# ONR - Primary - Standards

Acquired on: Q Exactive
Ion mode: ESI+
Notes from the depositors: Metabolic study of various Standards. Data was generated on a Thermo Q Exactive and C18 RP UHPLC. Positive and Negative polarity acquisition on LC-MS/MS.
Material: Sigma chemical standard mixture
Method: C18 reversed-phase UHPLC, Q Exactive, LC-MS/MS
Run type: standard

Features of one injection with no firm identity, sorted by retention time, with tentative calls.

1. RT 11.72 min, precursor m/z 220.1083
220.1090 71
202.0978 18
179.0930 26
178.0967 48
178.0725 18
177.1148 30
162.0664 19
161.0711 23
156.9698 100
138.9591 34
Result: Best ion formula, uncertain: C11H14N3O2+. This spectrum alone may not be enough to confirm it.

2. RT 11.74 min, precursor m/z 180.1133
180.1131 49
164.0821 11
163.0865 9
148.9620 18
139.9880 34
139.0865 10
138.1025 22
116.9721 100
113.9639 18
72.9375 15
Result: Best ion formula, uncertain: C9H14N3O+. Another ion of the same compound would help confirm this. Some main peaks are unassigned, so the spectrum may be mixed.

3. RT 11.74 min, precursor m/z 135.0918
135.0918 100 C8H11N2+ precursor
118.0653 3 C8H8N+
110.0602 13
108.0808 2 C7H10N+
108.0559 3
107.0606 3 C6H7N2+
95.0605 4 C5H7N2+
94.0653 11 C6H8N+
94.0402 4
93.0448 2 C5H5N2+
Result: The ion is C8H11N2+.

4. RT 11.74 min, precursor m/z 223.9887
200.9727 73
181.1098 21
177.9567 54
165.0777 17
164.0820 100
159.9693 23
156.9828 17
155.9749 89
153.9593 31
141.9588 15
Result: Likely inorganic or metal-containing ion.

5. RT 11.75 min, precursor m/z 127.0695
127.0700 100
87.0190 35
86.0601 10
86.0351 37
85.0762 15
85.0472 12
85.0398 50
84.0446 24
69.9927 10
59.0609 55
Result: Formula: undetermined. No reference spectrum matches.

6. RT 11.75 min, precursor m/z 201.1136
201.1137 100 C11H13N4+ precursor
184.0450 11
174.1030 9 C10H12N3+
173.1071 5
161.0948 8 C9H11N3+•
161.0824 5 C8H9N4+
160.0872 14 C9H10N3+
159.0919 7 C10H11N2+
133.0762 5 C8H9N2+
119.0605 10 C7H7N2+
Result: Best ion formula, uncertain: C11H13N4+. This spectrum alone may not be enough to confirm it.

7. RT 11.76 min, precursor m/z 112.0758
112.0760 100 C6H10NO+ precursor
84.0558 5
84.0447 5 C4H6NO+
83.0606 16
71.0495 4 C4H7O+
70.0655 29 C4H8N+
70.0403 12
70.0291 41 C3H4NO+
69.0451 10
59.0609 5
Result: C6H10NO+; most likely C6H9NO as [M+H]+. No structure assigned.

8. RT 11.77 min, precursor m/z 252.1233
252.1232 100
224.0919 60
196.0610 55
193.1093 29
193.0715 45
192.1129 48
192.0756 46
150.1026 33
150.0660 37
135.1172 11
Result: Best ion formula, uncertain: C12H15N5Na+. Another ion of the same compound would help confirm this.
